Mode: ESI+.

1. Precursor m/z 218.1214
+++ (above 30% of base peak) at m/z 123.0793 [C8H11O+ (C2H9NOS lost)]	141.0896	201.0950 [C10H17O2S+ (NH3 lost)]	218.1224 [C10H20NO2S+ precursor].
++ (5-30%) at m/z 81.0690 [C6H9+]	82.0731	95.0875	99.0852	143.0151	216.0688.
Ion formula probably C10H20NO2S+. Confidence 0.62. Retention 234 s.

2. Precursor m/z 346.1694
+++ (above 30% of base peak) at m/z 179.1433 [C12H19O+]	346.1672 [C16H28NO5S+ precursor].
++ (5-30%) at m/z 165.0581 [C6H13O3S+]	180.1451	240.8966	242.0865 [C11H16NO3S+]	242.9122	293.9021	294.9538.
+ (below 5%) at m/z 219.1355.
Composition C16H28NO5S+; not identified further. A better scan would help confirm this. Confidence 0.90. Retention 377 s.

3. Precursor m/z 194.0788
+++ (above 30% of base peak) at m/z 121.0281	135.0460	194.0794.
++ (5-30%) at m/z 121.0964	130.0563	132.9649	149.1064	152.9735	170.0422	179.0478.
Ion formula probably C8H13NNaO3+. Another ion of the same compound would help confirm this. Retention 216 s.

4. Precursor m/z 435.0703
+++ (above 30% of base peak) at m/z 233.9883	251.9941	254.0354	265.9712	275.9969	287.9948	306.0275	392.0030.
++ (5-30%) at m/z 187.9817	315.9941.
Neutral losses: C5H7NO3 to 306.0275. Candidate ion formulas, none certain: C10H21N4O11P2+ 0.09. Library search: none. Retention 205 s.

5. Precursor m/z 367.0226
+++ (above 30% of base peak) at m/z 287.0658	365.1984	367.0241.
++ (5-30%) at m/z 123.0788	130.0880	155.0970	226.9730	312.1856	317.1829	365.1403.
Neutral losses: SO3 to 287.0658. No formula scored well. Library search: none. Retention 279 s.

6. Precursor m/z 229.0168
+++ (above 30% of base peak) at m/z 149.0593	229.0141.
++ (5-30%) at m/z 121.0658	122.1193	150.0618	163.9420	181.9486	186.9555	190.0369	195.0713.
Neutral losses: SO3 to 149.0593. No formula scored well. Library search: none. Retention 191 s.

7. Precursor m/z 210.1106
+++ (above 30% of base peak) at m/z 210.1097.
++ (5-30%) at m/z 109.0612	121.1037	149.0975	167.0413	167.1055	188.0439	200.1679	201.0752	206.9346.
Composition C9H17NNaO3+; not identified further. Another ion of the same compound would help confirm this. Retention 261 s.

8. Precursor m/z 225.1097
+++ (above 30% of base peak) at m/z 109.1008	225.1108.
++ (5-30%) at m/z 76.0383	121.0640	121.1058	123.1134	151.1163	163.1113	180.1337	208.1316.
Ion formula probably C10H18NaO4+. Retention 223 s.

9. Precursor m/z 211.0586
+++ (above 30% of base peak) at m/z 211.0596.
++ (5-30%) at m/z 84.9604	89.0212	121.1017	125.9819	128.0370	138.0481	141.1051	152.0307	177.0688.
Ion formula probably C8H12NaO5+. Another ion of the same compound would help confirm this. Retention 165 s.

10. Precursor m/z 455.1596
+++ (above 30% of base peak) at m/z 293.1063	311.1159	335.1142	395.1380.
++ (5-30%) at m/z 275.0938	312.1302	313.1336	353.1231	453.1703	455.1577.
Neutral losses: C2H4O2 to 395.1380, C6H10O5 to 293.1063, C6H12O6 to 275.0938. No formula scored well. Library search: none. Retention 316 s.

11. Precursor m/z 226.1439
+++ (above 30% of base peak) at m/z 109.1003 [C8H13+]	226.1448 [C12H20NO3+ precursor].
++ (5-30%) at m/z 76.0390 [C2H6NO2+]	123.1174 [C9H15+]	151.1128 [C10H15O+ (C2H5NO2 lost)]	158.0833	170.0807 [C8H12NO3+ (C4H8 lost)]	180.1343.
+ (below 5%) at m/z 83.0853 [C6H11+]	156.0648 [C7H10NO3+ (C5H10 lost)].
Likely formula C12H19NO3 ([M+H]+, ion C12H20NO3+). Likely class: Carboxylic acids and derivatives. Confidence 0.80. Retention 219 s.

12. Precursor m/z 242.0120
+++ (above 30% of base peak) at m/z 161.0503	162.0553 [C9H8NO2+ (SO3 lost)]	242.0107 [C9H8NO5S+ precursor].
++ (5-30%) at m/z 88.0071	119.0551	127.0737	159.0266	160.9520	162.0292	170.0844.
Ion formula probably C9H8NO5S+. Confidence 0.58. Retention 196 s.
Structure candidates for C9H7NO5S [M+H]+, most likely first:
3-hydroxy-2-oxo-1H-quinoline-5-sulfonic acid, O=c1[nH]c2cccc(S(=O)(=O)O)c2cc1O, p=8%
3-hydroxy-2-oxo-1H-quinoline-6-sulfonic acid, O=c1[nH]c2ccc(S(=O)(=O)O)cc2cc1O, p=3%
other, p=89%

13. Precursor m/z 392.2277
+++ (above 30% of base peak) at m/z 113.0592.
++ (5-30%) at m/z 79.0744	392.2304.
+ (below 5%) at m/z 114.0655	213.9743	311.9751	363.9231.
Candidate ion formulas, none certain: C18H34NO8+ 0.09. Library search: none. Retention 384 s.

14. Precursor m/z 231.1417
+++ (above 30% of base peak) at m/z 153.1272 [C10H17O+ (C2H6OS lost)]	231.1419 [C12H23O2S+ precursor].
++ (5-30%) at m/z 87.0813 [C5H11O+]	111.1118	123.9708	129.0914 [C7H13O2+]	135.1182	145.9566	171.1384 [C10H19O2+ (C2H4S lost)]	172.1484.
Ion formula probably C12H23O2S+. Confidence 0.81. Retention 326 s.

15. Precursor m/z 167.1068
+++ (above 30% of base peak) at m/z 121.0651 [C8H9O+ (C2H6O lost)].
++ (5-30%) at m/z 99.0792 [C6H11O+ (C4H4O lost)]	122.0692	145.0584	162.0085	167.1062 [C10H15O2+ precursor].
+ (below 5%) at m/z 77.0397	84.9582	149.0950.
Ion formula probably C10H15O2+. A better scan would help confirm this. Confidence 0.85. Retention 223 s.

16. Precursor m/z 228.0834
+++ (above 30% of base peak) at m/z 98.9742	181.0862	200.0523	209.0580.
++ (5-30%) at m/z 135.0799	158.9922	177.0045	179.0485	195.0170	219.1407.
Neutral losses: C2H4 to 200.0523. No formula scored well. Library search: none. Retention 316 s.

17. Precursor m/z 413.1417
+++ (above 30% of base peak) at m/z 136.0616	281.1020.
++ (5-30%) at m/z 134.0263	162.0396 [C5H8NO5+]	163.0416	214.1092	282.1011	301.1405	411.1496	413.1459 [C15H21N6O8+ precursor].
Tentatively N6-Threonylcarbamoyladenosine, CC(O)C(NC(=O)Nc1ncnc2c1ncn2C1OC(CO)C(O)C1O)C(=O)O (C15H20N6O8, [M+H]+). Confidence 0.50. Retention 196 s.
Structure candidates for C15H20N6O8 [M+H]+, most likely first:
N6-Threonylcarbamoyladenosine, CC(O)C(NC(=O)Nc1ncnc2c1ncn2C1OC(CO)C(O)C1O)C(=O)O, p=50%
CC(O)C(NC(=O)N(c1ncnc2nc[nH]c12)C1OC(CO)C(O)C1O)C(=O)O, p=5%
CC(O)C(NC(=O)Nc1ncnc2c1ncn2C1(CO)OCC(O)C1O)C(=O)O, p=5%
other, p=40%

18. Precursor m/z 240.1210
+++ (above 30% of base peak) at m/z 240.1206 [C10H19NNaO4+ precursor].
+ (below 5%) at m/z 134.0936 [C7H13NNa+]	159.0647 [C7H11O4+ (C3H8NNa lost)]	181.0472 [C7H10NaO4+ (C3H9N lost)].
Likely formula C10H19NO4 ([M+Na]+, ion C10H19NNaO4+). Confidence 0.76. Retention 245 s.
Structure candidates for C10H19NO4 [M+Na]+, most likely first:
Propionylcarnitine, CCC(=O)OC(CC(=O)[O-])C[N+](C)(C)C, p=43%
other, p=57%

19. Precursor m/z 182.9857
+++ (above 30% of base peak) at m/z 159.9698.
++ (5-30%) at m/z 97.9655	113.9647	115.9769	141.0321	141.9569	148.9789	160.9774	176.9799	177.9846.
Reads as inorganic or metal-containing ion. Confidence 0.80. Retention 313 s.

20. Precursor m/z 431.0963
+++ (above 30% of base peak) at m/z 255.0647 [C15H11O4+].
++ (5-30%) at m/z 123.0435 [C7H7O2+]	199.0731	256.0701	257.0799 [C15H13O4+]	431.0985 [C21H19O10+ precursor].
+ (below 5%) at m/z 163.0378 [C9H7O3+]	238.0993	254.9827	302.0630.
Likely formula C21H18O10 ([M+H]+, ion C21H19O10+). Likely class: Isoflavonoids. Confidence 0.87. Retention 225 s.
Structure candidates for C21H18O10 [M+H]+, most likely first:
daidzein-7-o-glucuronide, O=C(O)C1OC(Oc2ccc3c(=O)c(-c4ccc(O)cc4)coc3c2)C(O)C(O)C1O, p=45%
Daidzein 4'-O-glucuronide, O=C(O)C1OC(Oc2ccc(-c3coc4cc(O)ccc4c3=O)cc2)C(O)C(O)C1O, p=5%
other, p=50%

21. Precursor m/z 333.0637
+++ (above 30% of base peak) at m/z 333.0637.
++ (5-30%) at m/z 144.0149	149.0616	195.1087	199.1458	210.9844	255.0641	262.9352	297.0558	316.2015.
Composition C12H14N4NaO4S+; not identified further. Another ion of the same compound would help confirm this. Retention 287 s.

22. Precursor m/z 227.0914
+++ (above 30% of base peak) at m/z 167.0709 [C9H11O3+ (C2H4O2 lost)].
++ (5-30%) at m/z 84.9586	121.0626	167.0462	168.0731	196.0741	209.1198	213.0871	215.9041	227.0913 [C11H15O5+ precursor].
Likely formula C11H14O5 ([M+H]+, ion C11H15O5+). Confidence 0.76. Retention 269 s.

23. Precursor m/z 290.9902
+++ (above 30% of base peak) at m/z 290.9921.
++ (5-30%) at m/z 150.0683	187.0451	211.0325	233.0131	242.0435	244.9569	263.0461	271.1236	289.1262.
Neutral losses: SO3 to 211.0325. No formula scored well. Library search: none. Retention 192 s.

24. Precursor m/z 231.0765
+++ (above 30% of base peak) at m/z 146.0589 [C9H8NO+ (C3H3NO2 lost)]	231.0773 [C12H11N2O3+ precursor].
++ (5-30%) at m/z 146.1390	147.0620	154.9883	174.0558 [C10H8NO2+ (C2H3NO lost)].
+ (below 5%) at m/z 76.0410	196.0954	206.9671	213.1189.
Likely formula C12H10N2O3 ([M+H]+, ion C12H11N2O3+). Likely class: Carboxylic acids and derivatives. A better scan would help confirm this. Confidence 0.93. Retention 275 s.
Structure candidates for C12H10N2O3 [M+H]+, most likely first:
2-(quinoline-2-carbonylamino)acetic acid, O=C(O)CNC(=O)c1ccc2ccccc2n1, p=41%
2-(isoquinoline-1-carbonylamino)acetic acid, O=C(O)CNC(=O)c1nccc2ccccc12 (in silico), p=7%
other, p=52%

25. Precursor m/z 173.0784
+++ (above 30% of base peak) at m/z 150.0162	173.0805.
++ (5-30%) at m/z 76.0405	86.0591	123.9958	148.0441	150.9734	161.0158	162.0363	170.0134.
No formula scored well. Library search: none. Retention 187 s.

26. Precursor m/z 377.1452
+++ (above 30% of base peak) at m/z 377.1449 [C17H21N4O6+ precursor].
++ (5-30%) at m/z 243.0882.
+ (below 5%) at m/z 172.0858 [C10H10N3+]	198.0650 [C11H8N3O+]	200.0810 [C11H10N3O+]	216.0790 [C16H10N+]	239.8832	244.0888	359.1383	360.1652.
Likely Riboflavin, Cc1cc2nc3c(=O)[nH]c(=O)nc-3n(CC(O)C(O)C(O)CO)c2cc1C (C17H20N4O6, [M+H]+). Likely class: Pteridines and derivatives. Confidence 0.72. Retention 217 s.
Structure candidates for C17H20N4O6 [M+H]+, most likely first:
Riboflavin, Cc1cc2nc3c(=O)[nH]c(=O)nc-3n(CC(O)C(O)C(O)CO)c2cc1C, p=72%
Cc1cc2nc(-c3nnco3)c(=O)n(CC(O)C(O)C(O)CO)c2cc1C, p=7%
Cc1cc2nc3[nH]c(=O)n(CC(O)C(O)C(O)CO)c(=O)c3nc2cc1C, p=7%
Cc1cccc2c1nc1c(=O)n(C)c(=O)nc-1n2CC(O)C(O)C(O)CO, p=4%
other, p=10%

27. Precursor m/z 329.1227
+++ (above 30% of base peak) at m/z 85.0277 [C4H5O2+]	121.0638 [C8H9O+]	167.0697 [C9H11O3+]	327.1394	327.1987.
++ (5-30%) at m/z 89.0609 [C4H9O2+]	136.0748	201.0394 [C8H9O6+]	233.0910	329.1247 [C15H21O8+ precursor].
Likely formula C15H20O8 ([M+H]+, ion C15H21O8+). Confidence 0.80. Retention 206 s.
Structure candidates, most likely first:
aucubin, OCC1=CC(O)C2C=COC(OC3OC(CO)C(O)C(O)C3O)C12 as [M+H-H2O]+, p=19%
Paeonoside, COc1ccc(C(C)=O)c(OC2OC(CO)C(O)C(O)C2O)c1 as [M+H]+, p=8%
other, p=73%

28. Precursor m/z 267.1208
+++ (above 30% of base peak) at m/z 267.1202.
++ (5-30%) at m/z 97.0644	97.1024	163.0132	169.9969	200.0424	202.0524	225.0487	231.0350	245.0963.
Ion formula probably C12H20NaO5+. Another ion of the same compound would help confirm this. Retention 225 s.

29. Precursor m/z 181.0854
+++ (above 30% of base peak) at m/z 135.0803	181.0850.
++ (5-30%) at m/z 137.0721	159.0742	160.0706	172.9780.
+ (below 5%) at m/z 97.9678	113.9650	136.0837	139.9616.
Likely formula C10H12O3 ([M+H]+, ion C10H13O3+). Retention 316 s.

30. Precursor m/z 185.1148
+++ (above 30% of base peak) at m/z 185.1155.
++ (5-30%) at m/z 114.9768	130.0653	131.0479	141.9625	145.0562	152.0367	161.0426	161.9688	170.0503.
No formula scored well. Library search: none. Retention 245 s.

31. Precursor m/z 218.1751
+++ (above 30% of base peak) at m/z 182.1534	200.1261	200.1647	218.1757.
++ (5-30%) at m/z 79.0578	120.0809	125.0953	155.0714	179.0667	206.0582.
Likely formula C11H23NO3 ([M+H]+, ion C11H24NO3+). Retention 211 s.

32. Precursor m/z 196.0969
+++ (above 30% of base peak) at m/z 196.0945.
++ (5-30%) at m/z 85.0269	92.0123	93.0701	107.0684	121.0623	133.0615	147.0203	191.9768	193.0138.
No formula scored well. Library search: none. Retention 209 s.

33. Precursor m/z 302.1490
+++ (above 30% of base peak) at m/z 159.0921 [C10H11N2+]	285.1247 [C16H17N2O3+ (NH3 lost)]	302.1508 [C16H20N3O3+ precursor].
++ (5-30%) at m/z 130.0666	132.0801 [C9H10N+]	150.9750	160.0968	170.0562 [C6H8N3O3+]	196.1730	241.1689.
[M+H]+ of C16H19N3O3; probably trp-pro, NC(Cc1c[nH]c2ccccc12)C(=O)N1CCCC1C(=O)O or a near isomer. Likely class: Carboxylic acids and derivatives. Confidence 0.75. Retention 217 s.
Structure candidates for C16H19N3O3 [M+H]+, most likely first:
trp-pro, NC(Cc1c[nH]c2ccccc12)C(=O)N1CCCC1C(=O)O, p=43%
NC(Cc1cc2ccccc2[nH]1)C(=O)N1CCCC1C(=O)O, p=5%
other, p=52%

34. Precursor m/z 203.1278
+++ (above 30% of base peak) at m/z 107.0852 [C8H11+ (C2H8O4 lost)]	149.0947	167.1066 [C10H15O2+ (2 H2O lost)].
++ (5-30%) at m/z 97.0648 [C6H9O+]	116.0585	121.1013 [C9H13+ (CH6O4 lost)]	125.0599 [C7H9O2+ (C3H10O2 lost)]	131.0871	168.1123	185.1165 [C10H17O3+ (H2O lost)].
Ion formula probably C10H19O4+. A better scan would help confirm this. Confidence 0.75. Retention 222 s.

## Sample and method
Organism: Mus musculus
MS platform: Bruker impact HD (Q-TOF)
Preparation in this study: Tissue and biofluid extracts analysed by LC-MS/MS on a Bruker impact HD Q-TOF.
Treatment: saline (vehicle control)
Time: embryonic day 17.5
Material: urine
Title: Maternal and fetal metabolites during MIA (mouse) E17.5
Tags: Microbiome, pregnancy, fetomaternal
Repository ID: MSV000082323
